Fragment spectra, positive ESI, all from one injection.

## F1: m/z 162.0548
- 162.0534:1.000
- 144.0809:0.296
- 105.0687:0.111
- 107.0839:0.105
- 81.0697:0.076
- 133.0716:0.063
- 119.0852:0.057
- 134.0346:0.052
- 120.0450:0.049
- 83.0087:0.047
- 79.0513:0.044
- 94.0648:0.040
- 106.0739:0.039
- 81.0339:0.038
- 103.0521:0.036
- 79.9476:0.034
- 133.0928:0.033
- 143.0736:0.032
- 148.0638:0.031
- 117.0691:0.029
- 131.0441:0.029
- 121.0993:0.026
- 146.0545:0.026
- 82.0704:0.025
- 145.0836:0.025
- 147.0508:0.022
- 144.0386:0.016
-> Ion formula probably C9H8NO2+. RT 83 s.

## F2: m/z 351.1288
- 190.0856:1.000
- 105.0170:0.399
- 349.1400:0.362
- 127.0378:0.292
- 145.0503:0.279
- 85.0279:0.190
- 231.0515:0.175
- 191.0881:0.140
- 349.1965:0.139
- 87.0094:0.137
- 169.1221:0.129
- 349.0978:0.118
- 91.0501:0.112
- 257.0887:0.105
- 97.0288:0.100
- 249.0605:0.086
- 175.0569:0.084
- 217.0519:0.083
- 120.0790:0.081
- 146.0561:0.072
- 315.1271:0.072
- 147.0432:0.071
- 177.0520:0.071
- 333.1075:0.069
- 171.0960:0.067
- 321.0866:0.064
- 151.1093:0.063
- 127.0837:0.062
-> Ion formula probably C14H23O10+. This scan alone may not settle the call. RT 77 s.

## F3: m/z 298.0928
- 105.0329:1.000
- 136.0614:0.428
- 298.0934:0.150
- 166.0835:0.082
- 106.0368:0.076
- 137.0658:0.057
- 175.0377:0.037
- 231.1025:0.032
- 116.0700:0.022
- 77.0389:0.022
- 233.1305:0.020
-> Unknown. RT 78 s.

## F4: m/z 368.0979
- 206.0447:1.000 (C10H8NO4+)
- 145.0485:0.367 (C6H9O4+)
- 177.0536:0.283 (C10H9O3+)
- 178.0512:0.200
- 207.0476:0.181
- 127.0397:0.172
- 245.1003:0.167
- 105.0187:0.156 (C3H5O4+)
- 249.0593:0.153 (C9H13O8+)
- 231.0520:0.138 (C12H9NO4+•)
- 169.1236:0.121
- 217.0502:0.100
- 85.0272:0.096 (C4H5O2+)
- 349.1425:0.095
- 101.0589:0.094 (C5H9O2+)
- 204.1018:0.093 (C12H14NO2+)
- 188.0331:0.085 (C10H6NO3+)
- 160.0378:0.081 (C9H6NO2+)
- 97.0294:0.074
- 147.0444:0.070 (C9H7O2+)
- 145.0270:0.069 (C9H5O2+)
- 195.0630:0.066
- 366.1585:0.060
- 229.0939:0.053
- 227.0895:0.053 (C11H15O5+)
- 159.0253:0.050
- 186.0887:0.048
- 263.1048:0.048
-> Ion C16H18NO9+, likely [M+H]+ of C16H17NO9; structure open. This scan alone may not settle the call. (p = 0.85). RT 74 s.

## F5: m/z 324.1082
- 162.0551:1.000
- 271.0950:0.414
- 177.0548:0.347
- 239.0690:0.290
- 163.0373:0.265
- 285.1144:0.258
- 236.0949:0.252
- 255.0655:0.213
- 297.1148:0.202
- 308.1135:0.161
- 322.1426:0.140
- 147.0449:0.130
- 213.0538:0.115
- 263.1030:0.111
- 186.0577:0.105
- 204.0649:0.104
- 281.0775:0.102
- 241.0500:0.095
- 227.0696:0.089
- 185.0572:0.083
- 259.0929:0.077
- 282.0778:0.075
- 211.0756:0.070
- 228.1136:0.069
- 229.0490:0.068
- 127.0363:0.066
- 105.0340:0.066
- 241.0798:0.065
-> Composition C15H18NO7+; not identified further. This scan alone may not settle the call. RT 83 s.

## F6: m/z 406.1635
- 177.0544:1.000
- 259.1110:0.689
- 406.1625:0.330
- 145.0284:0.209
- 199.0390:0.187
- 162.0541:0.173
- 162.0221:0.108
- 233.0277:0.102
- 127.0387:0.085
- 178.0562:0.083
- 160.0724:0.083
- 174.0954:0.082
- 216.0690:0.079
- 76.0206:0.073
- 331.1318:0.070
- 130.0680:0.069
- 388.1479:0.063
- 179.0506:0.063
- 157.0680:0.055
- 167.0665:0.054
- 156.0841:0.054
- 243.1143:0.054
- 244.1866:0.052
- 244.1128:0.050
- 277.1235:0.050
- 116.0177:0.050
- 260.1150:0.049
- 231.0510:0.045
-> Fragments with one fitting formula: 127.0387 C6H7O3+. Formula candidates: C16H28N3O7S+ (89% of fragment height). RT 84 s.

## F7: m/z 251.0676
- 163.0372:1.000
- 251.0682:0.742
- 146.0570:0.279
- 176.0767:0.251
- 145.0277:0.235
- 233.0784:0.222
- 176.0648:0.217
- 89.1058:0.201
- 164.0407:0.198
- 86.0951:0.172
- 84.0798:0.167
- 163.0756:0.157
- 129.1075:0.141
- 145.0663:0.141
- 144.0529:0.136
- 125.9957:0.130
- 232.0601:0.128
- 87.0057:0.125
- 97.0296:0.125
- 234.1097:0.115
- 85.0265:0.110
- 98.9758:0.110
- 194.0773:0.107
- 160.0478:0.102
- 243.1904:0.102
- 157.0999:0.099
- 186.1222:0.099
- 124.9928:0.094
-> Fragments with one fitting formula: 84.0798 C5H10N+. RT 74 s.

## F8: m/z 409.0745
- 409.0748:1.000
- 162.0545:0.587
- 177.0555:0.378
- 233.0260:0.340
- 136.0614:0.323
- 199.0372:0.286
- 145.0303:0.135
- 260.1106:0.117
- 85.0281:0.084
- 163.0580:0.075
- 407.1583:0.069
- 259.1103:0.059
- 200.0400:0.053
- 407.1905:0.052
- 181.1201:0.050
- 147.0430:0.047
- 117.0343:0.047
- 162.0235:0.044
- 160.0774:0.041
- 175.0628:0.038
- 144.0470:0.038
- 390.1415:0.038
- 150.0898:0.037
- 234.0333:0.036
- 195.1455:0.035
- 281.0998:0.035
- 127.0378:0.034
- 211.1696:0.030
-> Ion formula probably C16H18NaO11+. This scan alone may not settle the call. RT 84 s.

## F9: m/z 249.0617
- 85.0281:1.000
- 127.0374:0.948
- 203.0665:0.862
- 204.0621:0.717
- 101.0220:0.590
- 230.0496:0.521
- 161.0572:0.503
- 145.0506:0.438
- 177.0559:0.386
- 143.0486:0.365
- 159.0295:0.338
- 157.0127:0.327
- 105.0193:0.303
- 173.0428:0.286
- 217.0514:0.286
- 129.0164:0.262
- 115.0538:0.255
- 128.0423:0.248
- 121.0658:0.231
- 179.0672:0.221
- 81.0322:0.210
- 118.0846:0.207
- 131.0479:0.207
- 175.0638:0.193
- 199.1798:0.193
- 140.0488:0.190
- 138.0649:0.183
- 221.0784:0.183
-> Fragments with one fitting formula: 138.0649 C6H8N3O+, 115.0538 C9H7+, 85.0281 C4H5O2+. RT 77 s.

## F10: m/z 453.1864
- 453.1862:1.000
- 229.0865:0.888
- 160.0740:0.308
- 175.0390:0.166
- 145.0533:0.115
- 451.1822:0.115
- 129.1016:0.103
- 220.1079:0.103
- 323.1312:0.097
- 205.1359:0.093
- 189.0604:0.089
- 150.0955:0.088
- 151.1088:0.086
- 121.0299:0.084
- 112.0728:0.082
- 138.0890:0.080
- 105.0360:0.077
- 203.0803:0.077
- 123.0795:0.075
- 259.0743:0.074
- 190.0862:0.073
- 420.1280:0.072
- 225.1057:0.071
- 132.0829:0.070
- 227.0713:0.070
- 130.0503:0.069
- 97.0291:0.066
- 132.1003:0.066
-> Composition C21H29N2O9+; not identified further. This scan alone may not settle the call. RT 78 s.

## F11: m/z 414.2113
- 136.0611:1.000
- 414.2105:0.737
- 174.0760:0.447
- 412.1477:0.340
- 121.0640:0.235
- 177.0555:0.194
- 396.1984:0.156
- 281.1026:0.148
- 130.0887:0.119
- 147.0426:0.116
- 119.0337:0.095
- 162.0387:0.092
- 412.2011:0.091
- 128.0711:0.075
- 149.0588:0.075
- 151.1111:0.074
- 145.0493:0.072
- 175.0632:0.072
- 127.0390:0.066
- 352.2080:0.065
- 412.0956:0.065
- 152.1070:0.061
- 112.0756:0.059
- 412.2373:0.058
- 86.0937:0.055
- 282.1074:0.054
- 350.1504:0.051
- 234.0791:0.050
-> Precursor loses H2O to 396.1984. Fragments with one fitting formula: 152.1070 C9H14NO+, 151.1111 C10H15O+, 127.0390 C6H7O3+, 112.0756 C6H10NO+. RT 84 s.

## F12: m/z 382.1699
- 220.1182:1.000 (C9H18NO5+)
- 90.0544:0.162 (C3H8NO2+)
- 202.1064:0.146 (C9H16NO4+)
- 380.1685:0.129
- 362.2553:0.125
- 184.0965:0.098 (C9H14NO3+)
- 221.1208:0.093
- 116.0693:0.050 (C5H10NO2+)
- 218.1179:0.047
- 313.1434:0.047
- 380.2682:0.047
- 252.0728:0.039
- 174.0889:0.032
- 116.0303:0.030
- 142.0858:0.029
- 220.0726:0.026
- 234.0621:0.024
- 147.0431:0.023
-> [M+H]+ of C15H27NO10; a weak lead is CC(C)(COC1OC(CO)C(O)C(O)C1O)C(O)C(=O)NCCC(=O)O or something close to it. Likely class: Fatty Acyls. (p = 0.57). RT 73 s.
Structure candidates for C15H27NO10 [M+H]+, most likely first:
- CC(C)(COC1OC(CO)C(O)C(O)C1O)C(O)C(=O)NCCC(=O)O, p=18%
- other, p=82%

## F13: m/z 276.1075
- 144.1016:1.000 (C7H14NO2+)
- 190.1071:0.291 (C8H16NO4+ loss of C3H2O3)
- 276.1070:0.215 (C11H18NO7+ precursor)
- 274.1449:0.192
- 102.0907:0.142 (C5H12NO+)
- 202.0862:0.111
- 172.0759:0.106
- 84.0797:0.103 (C5H10N+)
- 112.0762:0.083 (C6H10NO+)
- 258.0998:0.079
- 172.0961:0.078 (C8H14NO3+)
- 234.0973:0.072 (C9H16NO6+ loss of C2H2O)
- 130.0851:0.071 (C6H12NO2+)
- 226.0858:0.068
- 203.0889:0.066
- 145.1060:0.065
- 85.0639:0.063 (C5H9O+)
- 257.1375:0.061
- 256.1340:0.052
- 148.0952:0.045
- 191.1071:0.033
- 145.0812:0.030
- 131.0713:0.028
- 227.0924:0.027
- 240.0924:0.024
- 198.0777:0.020
-> Ion C11H18NO7+, likely [M+H]+ of C11H17NO7; structure open. Likely class: Carboxylic acids and derivatives. This scan alone may not settle the call. (p = 0.80). RT 78 s.

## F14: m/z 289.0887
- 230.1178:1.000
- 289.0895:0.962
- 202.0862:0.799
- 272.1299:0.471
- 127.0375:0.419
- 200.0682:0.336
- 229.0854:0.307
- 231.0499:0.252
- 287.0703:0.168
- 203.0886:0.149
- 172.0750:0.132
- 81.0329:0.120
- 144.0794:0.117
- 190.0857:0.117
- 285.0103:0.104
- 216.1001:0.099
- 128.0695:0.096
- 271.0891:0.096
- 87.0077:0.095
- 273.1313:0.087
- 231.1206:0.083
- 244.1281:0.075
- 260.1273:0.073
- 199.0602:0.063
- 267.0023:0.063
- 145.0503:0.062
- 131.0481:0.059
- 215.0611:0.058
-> Fragments with one fitting formula: 145.0503 C7H5N4+, 87.0077 C3H3O3+. RT 81 s.

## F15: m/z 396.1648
- 396.1655:1.000 (C19H26NO8+ precursor)
- 234.1127:0.956 (C13H16NO3+)
- 190.0879:0.156
- 177.0527:0.121
- 174.0755:0.120 (C7H12NO4+)
- 235.1183:0.109
- 175.0617:0.071
- 359.1262:0.068
- 145.0492:0.066 (C6H9O4+)
- 216.1042:0.065
- 130.0893:0.064
- 127.0376:0.059 (C6H7O3+)
- 352.1388:0.054 (C17H22NO7+ loss of C2H4O)
- 85.0290:0.053 (C4H5O2+)
- 232.1033:0.052
- 147.0446:0.050
- 394.1900:0.048
- 105.0331:0.048 (C7H5O+)
- 176.0683:0.046
- 206.0814:0.046 (C11H12NO3+)
- 234.0802:0.046
- 105.0196:0.045
- 138.0943:0.045
- 394.2298:0.042
- 120.0820:0.039
- 394.1374:0.039
- 256.0694:0.038
- 145.0256:0.036
-> Ion formula probably C19H26NO8+. (p = 0.59). RT 81 s.

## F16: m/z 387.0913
- 177.0541:1.000 (C10H9O3+)
- 145.0280:0.233 (C9H5O2+)
- 178.0576:0.106
- 117.0321:0.046 (C8H5O+)
- 387.0945:0.042 (C16H19O11+ precursor)
- 149.0592:0.037
- 303.1018:0.034
- 146.0312:0.027
- 385.1414:0.022
-> [M+H]+ of C16H18O11; best candidate, uncertain: O-Feruloylgalactaric acid, COc1cc(C=CC(=O)OC(C(=O)O)C(O)C(O)C(O)C(=O)O)ccc1O. (p = 0.50). RT 79 s.
Structure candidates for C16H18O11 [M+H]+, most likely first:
- O-Feruloylgalactaric acid, COc1cc(C=CC(=O)OC(C(=O)O)C(O)C(O)C(O)C(=O)O)ccc1O, p=50%
- other, p=50%

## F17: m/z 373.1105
- 373.1110:1.000 (C14H22NaO10+ precursor)
- 163.0381:0.244 (C9H7O3+)
- 329.1200:0.211 (C13H22NaO8+ loss of CO2)
- 147.0443:0.191 (C9H7O2+)
- 371.1715:0.077
- 127.0399:0.076
- 287.1073:0.064
- 289.0527:0.063 (C9H14NaO9+ loss of C5H8O)
- 268.0780:0.055
- 116.0705:0.046
- 145.0282:0.044 (C9H5O2+)
- 106.0636:0.044
- 371.1290:0.036
- 177.0507:0.036 (C8H10NaO3+)
- 117.0321:0.034 (C8H5O+)
- 124.0392:0.031
- 135.0442:0.031 (C8H7O2+)
- 164.0433:0.030
- 217.0513:0.029
- 145.0473:0.028 (C4H10NaO4+)
- 151.1172:0.025
- 153.0598:0.024
- 330.1266:0.024
- 358.2205:0.024
- 209.1476:0.023
- 97.0287:0.022 (C5H5O2+)
- 255.0687:0.022
- 331.1188:0.021
-> Ion formula probably C14H22NaO10+. This scan alone may not settle the call. (p = 0.81). RT 77 s.

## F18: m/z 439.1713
- 439.1708:1.000 (C20H27N2O9+ precursor)
- 160.0748:0.631 (C10H10NO+)
- 437.1628:0.364
- 211.0735:0.312 (C14H11O2+)
- 148.0747:0.230 (C9H10NO+)
- 191.1165:0.176 (C11H15N2O+)
- 275.1120:0.137 (C12H19O7+)
- 193.0492:0.133 (C10H9O4+)
- 161.0757:0.125
- 205.0994:0.101 (C16H13+)
- 136.0747:0.089 (C8H10NO+)
- 112.0743:0.087 (C6H10NO+)
- 408.1319:0.080
- 147.0455:0.072
- 202.0849:0.067 (C12H12NO2+)
- 395.1742:0.067
- 121.0629:0.065
- 116.0713:0.061
- 189.0339:0.059 (C2H9N2O8+)
- 146.0618:0.053
- 437.1076:0.051
- 145.0512:0.049
- 197.0462:0.046
- 231.0536:0.046
- 143.0703:0.045 (C7H11O3+)
- 362.1024:0.045
- 132.0796:0.044 (C9H10N+)
- 353.1691:0.043 (C17H25N2O6+ loss of C3H2O3)
-> Ion C20H27N2O9+, likely [M+H]+ of C20H26N2O9; structure open. This scan alone may not settle the call. (p = 0.83). RT 76 s.
Structure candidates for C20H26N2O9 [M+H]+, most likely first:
- CNCCc1c[nH]c2ccc(OC3OC(COC(=O)CC(=O)O)C(O)C(O)C3O)cc12 (in silico), p=10%
- other, p=90%

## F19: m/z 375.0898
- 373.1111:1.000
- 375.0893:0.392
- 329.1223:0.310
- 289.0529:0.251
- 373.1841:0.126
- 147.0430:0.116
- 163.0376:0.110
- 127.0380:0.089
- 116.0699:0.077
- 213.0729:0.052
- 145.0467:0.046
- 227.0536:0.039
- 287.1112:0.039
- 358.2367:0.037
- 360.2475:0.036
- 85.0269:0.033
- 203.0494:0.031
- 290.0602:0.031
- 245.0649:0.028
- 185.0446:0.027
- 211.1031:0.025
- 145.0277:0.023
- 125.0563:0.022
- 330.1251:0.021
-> Ion C13H20NaO11+, likely [M+Na]+ of C13H20O11; structure open. Much of the strong signal is not assigned to this ion. RT 76 s.

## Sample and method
Source: Citrus sinensis
Instrument: maXis 4G
Preparation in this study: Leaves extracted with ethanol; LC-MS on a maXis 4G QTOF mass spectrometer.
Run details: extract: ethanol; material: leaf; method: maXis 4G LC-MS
Study: UCR citrus survivor study orchard samples 2018
MassIVE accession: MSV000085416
